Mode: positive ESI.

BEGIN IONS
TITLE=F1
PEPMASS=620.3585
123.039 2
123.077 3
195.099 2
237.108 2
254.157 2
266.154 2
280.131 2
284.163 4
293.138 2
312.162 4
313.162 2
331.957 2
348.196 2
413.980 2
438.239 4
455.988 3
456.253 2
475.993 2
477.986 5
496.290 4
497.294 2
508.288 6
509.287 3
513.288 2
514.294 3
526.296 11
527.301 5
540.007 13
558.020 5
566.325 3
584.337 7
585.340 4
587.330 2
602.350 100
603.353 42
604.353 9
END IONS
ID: Candidate ion formulas, none certain: C28H55NNaO12+ 0.25. Retention time: 4.1 min.

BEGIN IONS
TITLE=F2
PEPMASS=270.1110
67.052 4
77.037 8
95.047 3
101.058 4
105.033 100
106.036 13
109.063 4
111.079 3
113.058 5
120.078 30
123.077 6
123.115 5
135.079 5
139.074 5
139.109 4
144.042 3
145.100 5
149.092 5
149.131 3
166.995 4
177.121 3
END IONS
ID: Candidate ion formulas, none certain: C9H21NO6P+ 0.18. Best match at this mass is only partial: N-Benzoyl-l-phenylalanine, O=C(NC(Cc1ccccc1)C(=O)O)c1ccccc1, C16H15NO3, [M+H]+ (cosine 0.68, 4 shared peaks). Retention time: 3.7 min.

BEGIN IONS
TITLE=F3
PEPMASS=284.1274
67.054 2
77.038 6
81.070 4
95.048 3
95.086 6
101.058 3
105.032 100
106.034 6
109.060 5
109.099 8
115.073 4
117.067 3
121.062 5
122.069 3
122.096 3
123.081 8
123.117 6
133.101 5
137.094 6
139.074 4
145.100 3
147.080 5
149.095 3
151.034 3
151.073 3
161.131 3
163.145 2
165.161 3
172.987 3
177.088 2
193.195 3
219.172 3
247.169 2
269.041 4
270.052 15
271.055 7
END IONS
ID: Small ions: 95.086 C7H11+, 77.038 C6H5+. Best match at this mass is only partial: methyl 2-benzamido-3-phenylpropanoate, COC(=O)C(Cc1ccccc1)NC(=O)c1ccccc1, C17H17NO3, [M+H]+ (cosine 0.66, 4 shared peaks). Retention time: 4.1 min.

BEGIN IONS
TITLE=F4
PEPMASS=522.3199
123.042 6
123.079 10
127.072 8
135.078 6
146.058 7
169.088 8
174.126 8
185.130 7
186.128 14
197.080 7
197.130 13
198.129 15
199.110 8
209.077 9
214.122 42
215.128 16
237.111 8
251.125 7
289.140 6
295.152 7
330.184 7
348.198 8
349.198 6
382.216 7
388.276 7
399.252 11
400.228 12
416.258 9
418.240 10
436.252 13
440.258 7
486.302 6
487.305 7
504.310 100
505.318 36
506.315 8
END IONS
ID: Small ions: 174.126 C12H16N+. Retention time: 4.3 min.

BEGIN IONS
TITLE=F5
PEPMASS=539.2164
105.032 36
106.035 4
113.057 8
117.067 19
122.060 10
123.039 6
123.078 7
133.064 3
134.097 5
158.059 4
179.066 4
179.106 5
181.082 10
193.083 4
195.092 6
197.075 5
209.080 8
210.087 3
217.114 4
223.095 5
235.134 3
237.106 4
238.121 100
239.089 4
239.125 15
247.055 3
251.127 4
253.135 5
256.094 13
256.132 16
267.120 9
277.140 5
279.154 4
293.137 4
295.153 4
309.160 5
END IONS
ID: Ion formula probably C32H31N2O6+. Retention time: 4.3 min.
Fragment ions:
309.160 C24H21+
295.153 C16H23O5+
293.137 C16H21O5+
277.140 C16H21O4+
267.120 C14H19O5+
256.132 C16H18NO2+
256.094 C15H14NO3+
251.127 C14H19O4+
238.121 C16H16NO+
223.095 C12H15O4+
197.075 C5H13N2O6+
179.106 C11H15O2+
179.066 C5H11N2O5+
122.060 C7H8NO+
105.032 C7H5O+

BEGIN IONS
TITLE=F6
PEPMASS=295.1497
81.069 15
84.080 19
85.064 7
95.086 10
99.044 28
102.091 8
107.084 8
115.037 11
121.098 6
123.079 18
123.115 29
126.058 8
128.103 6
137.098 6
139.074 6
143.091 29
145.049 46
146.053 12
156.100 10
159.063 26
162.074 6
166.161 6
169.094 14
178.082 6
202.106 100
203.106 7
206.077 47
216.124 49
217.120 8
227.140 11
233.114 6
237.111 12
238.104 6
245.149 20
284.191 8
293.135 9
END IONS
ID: Small ions: 102.091 C5H12NO+, 99.044 C5H7O2+, 95.086 C7H11+, 84.080 C5H10N+, 81.069 C6H9+. Commonly read as 84.080 (lysine or pipecolate immonium), though other structures fit. Retention time: 2.6 min.

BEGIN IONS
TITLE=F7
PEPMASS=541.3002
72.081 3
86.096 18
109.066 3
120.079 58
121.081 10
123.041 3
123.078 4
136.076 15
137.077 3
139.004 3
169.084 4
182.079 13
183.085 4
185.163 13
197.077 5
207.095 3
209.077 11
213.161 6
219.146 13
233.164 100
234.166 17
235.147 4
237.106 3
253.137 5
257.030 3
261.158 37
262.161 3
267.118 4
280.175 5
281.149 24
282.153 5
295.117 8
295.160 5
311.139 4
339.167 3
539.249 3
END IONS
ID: Ion formula probably C29H41N4O6+. Retention time: 3.5 min.
Fragment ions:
295.160 C10H23N4O6+
281.149 C14H21N2O4+
261.158 C15H21N2O2+
253.137 C9H21N2O6+
233.164 C14H21N2O+
219.146 C13H19N2O+
213.161 C16H21+
185.163 C10H21N2O+
182.079 C9H12NO3+
136.076 C8H10NO+
120.079 C8H10N+
86.096 C5H12N+

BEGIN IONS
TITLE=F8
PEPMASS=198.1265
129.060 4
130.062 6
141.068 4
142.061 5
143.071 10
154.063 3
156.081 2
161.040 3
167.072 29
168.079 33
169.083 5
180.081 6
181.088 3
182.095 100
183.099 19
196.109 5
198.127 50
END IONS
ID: Ion C14H16N+, likely [M+H]+ of C14H15N; structure open. Retention time: 5.6 min.
Fragment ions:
198.127 C14H16N+ (precursor)
182.095 C13H12N+ loss of CH4
168.079 C12H10N+ loss of C2H6

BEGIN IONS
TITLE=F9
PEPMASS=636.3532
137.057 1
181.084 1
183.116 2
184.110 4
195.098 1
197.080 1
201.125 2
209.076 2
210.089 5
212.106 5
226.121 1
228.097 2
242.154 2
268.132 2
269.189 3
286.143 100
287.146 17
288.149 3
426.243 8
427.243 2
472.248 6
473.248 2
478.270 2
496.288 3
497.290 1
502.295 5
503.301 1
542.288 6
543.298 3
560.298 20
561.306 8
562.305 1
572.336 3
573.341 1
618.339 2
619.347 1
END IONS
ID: Candidate ion formulas, none certain: C37H50NO8+ 0.12. Retention time: 4.2 min.

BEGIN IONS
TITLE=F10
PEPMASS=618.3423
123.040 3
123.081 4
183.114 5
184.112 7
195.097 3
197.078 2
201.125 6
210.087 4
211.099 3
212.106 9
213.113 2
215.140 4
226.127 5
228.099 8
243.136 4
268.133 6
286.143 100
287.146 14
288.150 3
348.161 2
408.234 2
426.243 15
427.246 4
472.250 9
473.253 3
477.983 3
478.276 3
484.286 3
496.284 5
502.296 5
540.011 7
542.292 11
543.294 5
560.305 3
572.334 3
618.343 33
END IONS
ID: Candidate ion formulas, none certain: C30H53NO10P+ 0.13. Retention time: 3.9 min.

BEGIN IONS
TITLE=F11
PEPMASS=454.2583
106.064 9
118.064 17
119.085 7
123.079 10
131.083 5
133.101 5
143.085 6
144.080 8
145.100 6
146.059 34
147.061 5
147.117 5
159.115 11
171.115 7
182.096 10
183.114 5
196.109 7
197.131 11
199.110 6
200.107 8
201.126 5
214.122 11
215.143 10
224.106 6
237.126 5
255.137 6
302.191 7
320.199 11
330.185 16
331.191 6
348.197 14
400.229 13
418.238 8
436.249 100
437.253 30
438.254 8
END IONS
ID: Ion formula probably C27H36NO5+. Retention time: 3.6 min.

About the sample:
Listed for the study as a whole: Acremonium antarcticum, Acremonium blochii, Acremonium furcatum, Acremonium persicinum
Acquired on: impact HD
Preparation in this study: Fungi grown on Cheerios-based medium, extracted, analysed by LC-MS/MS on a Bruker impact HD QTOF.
Method: LC-MS/MS, Bruker impact HD
Medium: Cheerios-based medium
Project: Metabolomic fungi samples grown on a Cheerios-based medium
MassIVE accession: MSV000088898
